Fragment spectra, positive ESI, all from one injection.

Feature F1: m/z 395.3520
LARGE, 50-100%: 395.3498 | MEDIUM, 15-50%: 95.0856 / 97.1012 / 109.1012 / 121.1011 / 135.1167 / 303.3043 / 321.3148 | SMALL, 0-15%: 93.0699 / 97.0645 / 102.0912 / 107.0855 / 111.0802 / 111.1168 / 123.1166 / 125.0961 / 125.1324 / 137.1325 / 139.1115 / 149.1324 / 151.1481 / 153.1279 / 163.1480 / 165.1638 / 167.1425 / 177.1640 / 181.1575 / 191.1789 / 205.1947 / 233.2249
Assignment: A weak lead: MG 22:1, C25H48O4, [M+H-H2O]+. It comes off at 35.9 min.
Assigned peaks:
- m/z 395.3498 precursor
- m/z 321.3148 C22H41O+ (loss of C3H6O2)
- m/z 303.3043 C22H39+ (loss of C3H8O3)
- m/z 205.1947 C15H25+
- m/z 191.1789 C14H23+
- m/z 177.1640 C13H21+
- m/z 167.1425 C11H19O+
- m/z 165.1638 C12H21+
- m/z 163.1480 C12H19+
- m/z 153.1279 C10H17O+
- m/z 151.1481 C11H19+
- m/z 149.1324 C11H17+
- m/z 139.1115 C9H15O+
- m/z 137.1325 C10H17+
- m/z 135.1167 C10H15+
- m/z 125.1324 C9H17+
- m/z 125.0961 C8H13O+
- m/z 123.1166 C9H15+
- m/z 121.1011 C9H13+
- m/z 111.1168 C8H15+
- m/z 111.0802 C7H11O+
- m/z 109.1012 C8H13+
- m/z 107.0855 C8H11+
- m/z 97.1012 C7H13+
- m/z 97.0645 C6H9O+
- m/z 95.0856 C7H11+
- m/z 93.0699 C7H9+

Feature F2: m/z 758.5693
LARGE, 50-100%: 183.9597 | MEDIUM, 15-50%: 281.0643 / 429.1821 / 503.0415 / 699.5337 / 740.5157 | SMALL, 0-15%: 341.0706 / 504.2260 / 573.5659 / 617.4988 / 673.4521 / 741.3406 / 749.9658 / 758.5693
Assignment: Tentative composition C42H81NO8P+. A better scan would help confirm this. Much of the strong signal is not assigned to this ion. It comes off at 36.1 min.

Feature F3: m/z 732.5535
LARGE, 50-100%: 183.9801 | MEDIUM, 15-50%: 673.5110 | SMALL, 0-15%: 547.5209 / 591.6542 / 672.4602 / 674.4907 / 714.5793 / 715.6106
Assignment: Tentative composition C40H79NO8P+. Likely class: Glycerophospholipids. It comes off at 36.2 min.
Assigned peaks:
- m/z 547.5209 C33H72O3P+

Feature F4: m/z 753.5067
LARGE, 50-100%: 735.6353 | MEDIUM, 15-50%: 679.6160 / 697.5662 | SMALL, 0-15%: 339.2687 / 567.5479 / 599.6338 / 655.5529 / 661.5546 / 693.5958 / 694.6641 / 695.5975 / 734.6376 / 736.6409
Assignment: Tentative composition C42H74O9P+. Much of the strong signal is not assigned to this ion. It comes off at 36.4 min.

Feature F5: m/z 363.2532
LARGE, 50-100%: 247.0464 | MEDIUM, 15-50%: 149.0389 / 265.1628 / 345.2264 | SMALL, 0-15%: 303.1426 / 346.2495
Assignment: The ion is C22H35O4+. A better scan would help confirm this. Much of the strong signal is not assigned to this ion. It comes off at 36.5 min.

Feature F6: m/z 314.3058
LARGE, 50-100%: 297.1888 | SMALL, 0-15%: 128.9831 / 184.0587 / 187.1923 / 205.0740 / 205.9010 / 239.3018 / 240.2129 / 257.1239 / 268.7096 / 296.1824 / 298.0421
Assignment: Tentative composition C19H40NO2+. It comes off at 36.7 min.

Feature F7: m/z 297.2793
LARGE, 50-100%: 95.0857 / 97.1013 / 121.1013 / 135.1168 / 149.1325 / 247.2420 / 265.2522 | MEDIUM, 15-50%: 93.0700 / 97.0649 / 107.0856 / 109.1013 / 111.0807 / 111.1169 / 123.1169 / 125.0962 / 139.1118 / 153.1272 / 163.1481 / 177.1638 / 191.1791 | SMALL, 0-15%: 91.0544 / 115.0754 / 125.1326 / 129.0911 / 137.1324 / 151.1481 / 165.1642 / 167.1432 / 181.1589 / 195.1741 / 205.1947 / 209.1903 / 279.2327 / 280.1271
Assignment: C19H37O2+; most likely C19H36O2 as [M+H]+. No structure assigned. Likely class: Fatty Acyls. It comes off at 36.8 min.
Assigned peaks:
- m/z 265.2522 C18H33O+ (loss of CH4O)
- m/z 247.2420 C18H31+ (loss of CH6O2)
- m/z 209.1903 C14H25O+ (loss of C5H12O)
- m/z 195.1741 C13H23O+
- m/z 181.1589 C12H21O+
- m/z 167.1432 C11H19O+
- m/z 165.1642 C12H21+
- m/z 163.1481 C12H19+
- m/z 153.1272 C10H17O+
- m/z 151.1481 C11H19+
- m/z 149.1325 C11H17+
- m/z 139.1118 C9H15O+
- m/z 137.1324 C10H17+
- m/z 135.1168 C10H15+
- m/z 129.0911 C7H13O2+
- m/z 125.1326 C9H17+
- m/z 125.0962 C8H13O+
- m/z 123.1169 C9H15+
- m/z 121.1013 C9H13+
- m/z 115.0754 C6H11O2+
- m/z 111.1169 C8H15+
- m/z 111.0807 C7H11O+
- m/z 109.1013 C8H13+
- m/z 107.0856 C8H11+
- m/z 97.1013 C7H13+
- m/z 97.0649 C6H9O+
- m/z 95.0857 C7H11+
- m/z 93.0700 C7H9+
- m/z 91.0544 C7H7+

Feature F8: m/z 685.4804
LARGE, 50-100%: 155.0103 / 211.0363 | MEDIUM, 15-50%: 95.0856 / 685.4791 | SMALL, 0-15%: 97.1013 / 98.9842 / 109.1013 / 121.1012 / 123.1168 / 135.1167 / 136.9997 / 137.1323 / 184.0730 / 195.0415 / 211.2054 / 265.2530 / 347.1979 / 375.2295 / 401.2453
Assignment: Probably PA 35:3, C38H69O8P, as [M+H]+. It comes off at 37.4 min.
Assigned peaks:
- m/z 685.4791 precursor
- m/z 401.2453 C21H38O5P+
- m/z 375.2295 C19H36O5P+
- m/z 347.1979 C17H32O5P+
- m/z 265.2530 C18H33O+
- m/z 211.2054 C14H27O+
- m/z 211.0363 C6H12O6P+
- m/z 195.0415 C6H12O5P+
- m/z 155.0103 C3H8O5P+
- m/z 137.1323 C10H17+
- m/z 136.9997 C3H6O4P+
- m/z 135.1167 C10H15+
- m/z 123.1168 C9H15+
- m/z 121.1012 C9H13+
- m/z 109.1013 C8H13+
- m/z 98.9842 H4O4P+
- m/z 97.1013 C7H13+
- m/z 95.0856 C7H11+

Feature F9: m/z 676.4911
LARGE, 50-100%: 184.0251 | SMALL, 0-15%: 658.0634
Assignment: Tentative composition C36H71NO8P+. A better scan would help confirm this. It comes off at 37.6 min.

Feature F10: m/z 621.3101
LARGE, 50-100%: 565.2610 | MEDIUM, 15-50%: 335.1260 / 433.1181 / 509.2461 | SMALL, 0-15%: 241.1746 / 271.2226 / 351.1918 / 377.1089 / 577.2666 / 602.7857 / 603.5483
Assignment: The ion is C33H51O7P2+. A better scan would help confirm this. It comes off at 37.6 min.

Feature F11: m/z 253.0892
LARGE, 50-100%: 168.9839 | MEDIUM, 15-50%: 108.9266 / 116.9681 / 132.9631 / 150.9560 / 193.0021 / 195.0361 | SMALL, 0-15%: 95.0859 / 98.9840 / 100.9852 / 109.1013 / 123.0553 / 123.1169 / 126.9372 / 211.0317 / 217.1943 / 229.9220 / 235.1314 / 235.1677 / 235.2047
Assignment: Fragments with one fitting formula: 123.1169 C9H15+, 123.0553 C6H7N2O+, 109.1013 C8H13+, 95.0859 C7H11+. Formula: undetermined. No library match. It comes off at 37.9 min.

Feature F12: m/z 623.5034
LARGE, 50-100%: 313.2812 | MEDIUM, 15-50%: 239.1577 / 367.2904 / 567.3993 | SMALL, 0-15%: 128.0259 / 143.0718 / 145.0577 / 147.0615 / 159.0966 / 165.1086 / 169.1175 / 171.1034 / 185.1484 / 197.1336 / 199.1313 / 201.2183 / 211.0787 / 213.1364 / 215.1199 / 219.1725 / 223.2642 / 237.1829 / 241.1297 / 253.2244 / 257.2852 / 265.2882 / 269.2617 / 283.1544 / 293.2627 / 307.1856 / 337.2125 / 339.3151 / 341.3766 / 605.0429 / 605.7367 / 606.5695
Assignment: The ion is C41H67O4+. A better scan would help confirm this. Much of the strong signal is not assigned to this ion. It comes off at 38.3 min.

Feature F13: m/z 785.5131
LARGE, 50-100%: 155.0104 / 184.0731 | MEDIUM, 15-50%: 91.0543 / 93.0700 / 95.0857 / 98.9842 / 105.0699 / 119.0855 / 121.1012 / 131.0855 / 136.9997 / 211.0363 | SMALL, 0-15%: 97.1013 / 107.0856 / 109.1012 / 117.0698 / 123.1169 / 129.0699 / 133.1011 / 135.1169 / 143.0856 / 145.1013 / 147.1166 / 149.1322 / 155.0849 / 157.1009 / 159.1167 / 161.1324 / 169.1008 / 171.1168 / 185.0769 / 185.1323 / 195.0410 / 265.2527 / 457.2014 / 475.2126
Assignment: Fragments with one fitting formula: 171.1168 C13H15+, 169.1008 C13H13+, 159.1167 C12H15+, 157.1009 C12H13+, 149.1322 C11H17+, 147.1166 C11H15+, 145.1013 C11H13+, 143.0856 C11H11+, 135.1169 C10H15+, 133.1011 C10H13+, 131.0855 C10H11+, 129.0699 C10H9+, 121.1012 C9H13+, 119.0855 C9H11+, 117.0698 C9H9+, 109.1012 C8H13+, 107.0856 C8H11+, 105.0699 C8H9+, 97.1013 C7H13+, 95.0857 C7H11+, 93.0700 C7H9+, 91.0543 C7H7+. Commonly read as 91.0543 (benzyl or tropylium), though other structures fit. Formula: undetermined. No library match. It comes off at 38.6 min.

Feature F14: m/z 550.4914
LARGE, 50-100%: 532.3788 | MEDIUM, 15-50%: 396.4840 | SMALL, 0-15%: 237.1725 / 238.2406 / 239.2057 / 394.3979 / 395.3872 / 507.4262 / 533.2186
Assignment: Tentative composition C35H65O4+. What was isolated is the M+1 isotope of that ion. It comes off at 38.7 min.

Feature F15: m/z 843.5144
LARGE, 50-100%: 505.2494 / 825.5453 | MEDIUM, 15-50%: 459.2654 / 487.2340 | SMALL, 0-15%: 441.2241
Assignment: The ion is C46H77NaO10P+. A better scan would help confirm this. It comes off at 38.7 min.

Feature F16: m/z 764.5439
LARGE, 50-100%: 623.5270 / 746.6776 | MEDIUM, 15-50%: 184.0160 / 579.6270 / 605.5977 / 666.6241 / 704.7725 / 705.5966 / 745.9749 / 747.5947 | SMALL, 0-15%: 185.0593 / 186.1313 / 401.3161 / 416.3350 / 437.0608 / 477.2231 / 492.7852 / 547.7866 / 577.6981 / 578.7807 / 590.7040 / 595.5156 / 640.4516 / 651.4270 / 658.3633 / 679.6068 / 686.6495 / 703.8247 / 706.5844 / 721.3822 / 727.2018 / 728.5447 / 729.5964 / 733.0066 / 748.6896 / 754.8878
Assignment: Tentative composition C40H79NO10P+. Much of the strong signal is not assigned to this ion. It comes off at 38.9 min.

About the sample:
Species: Homo sapiens
Acquired on: LTQ Orbitrap Velos
Preparation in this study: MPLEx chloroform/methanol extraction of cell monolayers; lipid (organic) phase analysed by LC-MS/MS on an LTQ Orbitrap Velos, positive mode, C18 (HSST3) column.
Strain: Calu-3
Material: cultured lung cells, lipid extract
Method: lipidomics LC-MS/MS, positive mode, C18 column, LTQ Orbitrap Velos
Time: 36 h
Extract: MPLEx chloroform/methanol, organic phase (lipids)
Treatment: mock infection
Study: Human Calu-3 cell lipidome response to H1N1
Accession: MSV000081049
